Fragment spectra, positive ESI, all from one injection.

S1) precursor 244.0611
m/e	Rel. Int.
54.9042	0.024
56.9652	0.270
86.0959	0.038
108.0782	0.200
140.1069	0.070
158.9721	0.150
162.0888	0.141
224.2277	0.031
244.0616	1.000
C8H15NNaO4S+; most likely C8H15NO4S as [M+Na]+. No structure assigned. This ion alone may not settle the call. (p = 0.89). Retention time: 230 s.

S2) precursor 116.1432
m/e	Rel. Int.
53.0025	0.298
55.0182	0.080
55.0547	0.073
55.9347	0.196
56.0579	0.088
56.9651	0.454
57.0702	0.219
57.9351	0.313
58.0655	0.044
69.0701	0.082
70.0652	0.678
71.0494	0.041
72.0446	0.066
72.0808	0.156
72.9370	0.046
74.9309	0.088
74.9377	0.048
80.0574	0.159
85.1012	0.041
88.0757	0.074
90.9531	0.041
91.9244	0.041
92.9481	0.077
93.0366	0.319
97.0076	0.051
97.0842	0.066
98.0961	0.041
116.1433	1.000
Neutral losses: C3H9N to 57.0702. Best ion formula, uncertain: C7H18N+. The call may need more than this one scan. Retention time: 228 s.

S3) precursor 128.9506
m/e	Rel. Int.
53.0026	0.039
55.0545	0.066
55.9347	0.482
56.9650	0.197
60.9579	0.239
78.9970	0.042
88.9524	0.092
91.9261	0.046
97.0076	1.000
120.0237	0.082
Probably not a sample metabolite as such: iron adduct ion, FeC2H3NO2+. (p = 0.97). Retention time: 229 s.

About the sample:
Source: Homo sapiens
MS platform: Q Exactive
Clinical group: first episode psychosis
Material: plasma
Project: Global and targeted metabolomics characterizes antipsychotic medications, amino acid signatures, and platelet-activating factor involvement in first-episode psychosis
